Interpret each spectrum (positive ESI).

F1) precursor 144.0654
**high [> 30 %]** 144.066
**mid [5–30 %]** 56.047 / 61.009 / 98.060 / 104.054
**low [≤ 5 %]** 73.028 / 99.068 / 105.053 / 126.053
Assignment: Composition C6H10NO3+; not identified further. This scan alone may not settle the call. Elutes at 453 s.

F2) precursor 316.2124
**high [> 30 %]** 176.092 [C7H14NO4+] / 216.124 [C10H18NO4+] / 316.212 [precursor]
**mid [5–30 %]** 57.069 [C4H9+] / 70.063 / 85.065 [C5H9O+] / 117.064 / 123.116 [C9H15+] / 159.066 [C7H11O4+] / 217.129
**low [≤ 5 %]** 144.065 [C6H10NO3+]
Assignment: [M+H]+ of C16H29NO5; best candidate, uncertain: COC(=O)CCC(=O)OCCN1C(C)(C)CC(O)CC1(C)C. Elutes at 459 s.
Ranked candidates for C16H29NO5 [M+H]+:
0.62 COC(=O)CCC(=O)OCCN1C(C)(C)CC(O)CC1(C)C
0.06 C=C(CC(=O)OC)OOCCN1C(C)(C)CC(O)CC1(C)C
0.03 COC(=O)CCC(=O)OCCN1C(C)(C)CCC(O)C1(C)C
0.29 none of these

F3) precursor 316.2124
**high [> 30 %]** 102.091 [C5H12NO+]
**mid [5–30 %]** 62.060 [C2H8NO+] / 123.116 [C9H15+] / 124.117 / 316.213 [precursor]
**low [≤ 5 %]** 103.093 / 115.038 [C5H7O3+]
Assignment: C16H30NO5+; most likely C16H29NO5 as [M+H]+. No structure assigned. Likely class: Fatty Acyls. Elutes at 490 s.
Ranked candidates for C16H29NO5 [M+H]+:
0.11 COC(=O)CCC(=O)OCCN1C(C)(C)CC(O)CC1(C)C
0.03 CC1(C)CC(OC(=O)CCCC(=O)O)CC(C)(C)N1CCO (in silico)
0.03 COC(=O)CCC(=O)OC1CC(C)(C)N(CCO)C(C)(C)C1 (in silico)
0.83 none of these

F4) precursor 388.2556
**high [> 30 %]** 89.059 [C4H9O2+ (*CCOCCO)] / 133.085 [C6H13O3+ (*CCOCCOCCO)]
**mid [5–30 %]** 90.062 / 177.108
**low [≤ 5 %]** 87.042 / 283.173
Assignment: [M+NH4]+ of C16H34O9, probably Octaethylene glycol, OCCOCCOCCOCCOCCOCCOCCOCCO. Likely class: Organooxygen compounds. This scan alone may not settle the call. Elutes at 506 s.
Ranked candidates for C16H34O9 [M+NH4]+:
0.82 Octaethylene glycol, OCCOCCOCCOCCOCCOCCOCCOCCO
0.18 none of these

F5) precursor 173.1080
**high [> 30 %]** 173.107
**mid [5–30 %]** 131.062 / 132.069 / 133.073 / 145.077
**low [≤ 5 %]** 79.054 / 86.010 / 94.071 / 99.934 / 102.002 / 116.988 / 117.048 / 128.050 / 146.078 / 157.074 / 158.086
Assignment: Composition C11H13N2+; not identified further. This scan alone may not settle the call. Elutes at 543 s.

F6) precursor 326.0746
**high [> 30 %]** 116.053 [C5H10NS+ (*C(=S)N(CC)CC)] / 150.040
**mid [5–30 %]** 73.028 [C3H5O2+] / 85.029 [C4H5O2+] / 113.023 [C5H5O3+] / 151.043 / 152.037 [C4H10NO3S+]
**low [≤ 5 %]** 88.021 [C3H6NS+] / 103.036 / 116.106 [C6H14NO+]
Assignment: [M+H]+ of C11H19NO6S2, probably CCN(CC)C(=S)SC1OC(C(=O)O)C(O)C(O)C1O. Elutes at 542 s.
Ranked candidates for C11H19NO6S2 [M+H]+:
0.77 CCN(CC)C(=S)SC1OC(C(=O)O)C(O)C(O)C1O
0.23 none of these

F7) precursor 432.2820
**high [> 30 %]** 89.060 [C4H9O2+ (*CCOCCO)] / 133.085 [C6H13O3+ (*CCOCCOCCO)]
**mid [5–30 %]** 177.110
**low [≤ 5 %]** 70.065 / 87.044 [C4H7O2+] / 134.090
Assignment: [M+NH4]+ of C18H38O10, probably Nonaethylene glycol, OCCOCCOCCOCCOCCOCCOCCOCCOCCO. Likely class: Organooxygen compounds. Elutes at 521 s.
Ranked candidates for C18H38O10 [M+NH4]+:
0.85 Nonaethylene glycol, OCCOCCOCCOCCOCCOCCOCCOCCOCCO
0.15 none of these

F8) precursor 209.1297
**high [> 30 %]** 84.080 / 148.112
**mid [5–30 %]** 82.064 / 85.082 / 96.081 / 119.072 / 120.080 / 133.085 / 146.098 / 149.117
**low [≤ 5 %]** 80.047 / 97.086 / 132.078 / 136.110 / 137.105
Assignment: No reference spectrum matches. Candidate ion formulas, none certain: C11H17N2O2+ 0.46. Low-mass fragments fit 148.112 C10H14N+, 96.081 C6H10N+, 84.080 C5H10N+. Elutes at 413 s.

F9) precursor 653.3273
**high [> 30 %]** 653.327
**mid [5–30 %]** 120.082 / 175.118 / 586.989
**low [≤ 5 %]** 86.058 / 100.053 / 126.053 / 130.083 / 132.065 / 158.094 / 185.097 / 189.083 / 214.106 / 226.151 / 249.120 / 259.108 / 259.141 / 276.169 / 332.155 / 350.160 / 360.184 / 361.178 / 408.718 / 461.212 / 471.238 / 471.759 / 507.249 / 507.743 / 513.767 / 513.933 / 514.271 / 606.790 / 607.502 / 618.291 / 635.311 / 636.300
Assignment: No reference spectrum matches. Formula: undetermined. Precursor loses NH3 to 636.300, H2O to 635.311. Low-mass fragments fit 132.065 C5H10NO3+. Elutes at 480 s.

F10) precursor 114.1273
**high [> 30 %]** 55.055 [C4H7+ (C3H9N lost)]
**mid [5–30 %]** 56.057 / 60.986 / 70.065 [C4H8N+ (C3H8 lost)] / 72.984 / 114.126 [precursor]
Assignment: C7H16N+; most likely C7H15N as [M+H]+. No structure assigned. Elutes at 512 s.

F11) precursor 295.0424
**high [> 30 %]** 136.063 [C7H8N2O+•] / 146.027 [C5H8NO2S+]
**mid [5–30 %]** 61.010 [C2H5S+] / 100.022 [C4H6NS+] / 101.022 [C4H5O3+] / 105.001 [C3H5O2S+] / 147.030 / 148.025 [C5H10NS2+] / 174.024
**low [≤ 5 %]** 86.096 [C5H12N+] / 128.014
Assignment: Best ion formula, uncertain: C9H15N2O5S2+. Likely class: Carboxylic acids and derivatives. Elutes at 444 s.
Ranked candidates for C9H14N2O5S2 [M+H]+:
0.07 CC1(C(=O)NC(CS)C(=O)O)NC(C(=O)O)CS1 (in silico)
0.03 O=C(O)C(CS)NC(=O)C1CSCC(C(=O)O)N1 (in silico)
0.90 none of these

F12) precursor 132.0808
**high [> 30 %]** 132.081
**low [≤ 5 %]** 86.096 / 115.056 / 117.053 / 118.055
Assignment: Best ion formula, uncertain: C9H10N+. This scan alone may not settle the call. Elutes at 433 s.

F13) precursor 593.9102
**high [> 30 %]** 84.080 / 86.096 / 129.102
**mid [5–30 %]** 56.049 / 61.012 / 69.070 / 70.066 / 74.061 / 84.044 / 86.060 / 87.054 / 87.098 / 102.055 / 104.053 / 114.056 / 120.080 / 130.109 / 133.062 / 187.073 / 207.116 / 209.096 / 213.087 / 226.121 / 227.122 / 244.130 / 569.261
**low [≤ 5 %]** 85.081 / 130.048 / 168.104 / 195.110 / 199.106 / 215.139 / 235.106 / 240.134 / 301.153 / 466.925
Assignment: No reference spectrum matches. Formula: undetermined. Low-mass fragments fit 120.080 C8H10N+, 114.056 C5H8NO2+, 102.055 C4H8NO2+, 86.096 C5H12N+, 86.060 C4H8NO+, 84.080 C5H10N+, 84.044 C4H6NO+, 74.061 C3H8NO+, 70.066 C4H8N+, 69.070 C5H9+, 56.049 C3H6N+. Elutes at 495 s.

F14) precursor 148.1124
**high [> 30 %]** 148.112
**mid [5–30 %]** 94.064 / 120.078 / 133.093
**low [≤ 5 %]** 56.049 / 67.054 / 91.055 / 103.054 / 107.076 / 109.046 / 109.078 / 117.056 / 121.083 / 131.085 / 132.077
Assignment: C10H14N+; most likely C10H13N as [M+H]+. No structure assigned. Elutes at 413 s.

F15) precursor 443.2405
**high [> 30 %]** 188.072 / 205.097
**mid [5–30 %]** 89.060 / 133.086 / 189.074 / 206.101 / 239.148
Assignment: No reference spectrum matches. Formula: undetermined. Low-mass fragments fit 133.086 C6H13O3+, 89.060 C4H9O2+. Elutes at 436 s.

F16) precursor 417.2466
**high [> 30 %]** 86.096 [C5H12N+] / 175.118 [C6H15N4O2+] / 417.246 [precursor]
**mid [5–30 %]** 70.068 / 115.088 / 116.069 / 130.095 / 156.113 [C7H14N3O+] / 158.094 / 197.128 [C10H17N2O2+] / 225.127 / 271.173 [C7H23N6O5+] / 272.180 / 281.173 / 288.203 [C12H26N5O3+] / 399.234 [C17H31N6O5+ (H2O lost)]
**low [≤ 5 %]** 69.065 / 86.056 / 112.087 [C5H10N3+] / 113.070 [C5H9N2O+] / 126.052 / 129.066 [C5H9N2O2+] / 129.097 / 133.097 [C5H13N2O2+] / 157.108 [C6H13N4O+] / 159.097 / 173.128 [C8H17N2O2+] / 176.123 / 185.059 [C12H9O2+] / 189.125 / 229.145 [C13H17N4+] / 241.076 / 243.143 [C10H19N4O3+] / 253.161 [C7H21N6O4+] / 305.159 [C15H21N4O3+] / 370.243
Assignment: C17H33N6O6+; most likely C17H32N6O6 as [M+H]+. No structure assigned. Likely class: Polypeptides. Elutes at 415 s.

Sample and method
Sample origin: Homo sapiens
Instrument: 6545 Q-TOF LC/MS
Strain: A549
Material: lung cancer cell lysate
Project: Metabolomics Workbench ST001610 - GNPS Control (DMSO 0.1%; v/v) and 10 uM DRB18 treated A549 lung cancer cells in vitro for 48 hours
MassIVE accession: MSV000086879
